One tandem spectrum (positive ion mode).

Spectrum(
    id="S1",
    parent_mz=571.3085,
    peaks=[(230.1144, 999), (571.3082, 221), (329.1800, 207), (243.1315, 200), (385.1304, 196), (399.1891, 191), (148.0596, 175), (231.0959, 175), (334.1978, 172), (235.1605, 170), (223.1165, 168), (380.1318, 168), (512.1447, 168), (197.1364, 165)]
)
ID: Unassigned. Elutes at 3.0 min.

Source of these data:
Organism listed for the study: Homo sapiens
Instrument: maXis
Preparation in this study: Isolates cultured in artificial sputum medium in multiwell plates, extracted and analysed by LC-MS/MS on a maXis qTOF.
Material: culture
Medium: artificial sputum medium
Study: CF Strains ASM Media
Keywords: Cystic Fibrosis, isolates, pathogen
Accession: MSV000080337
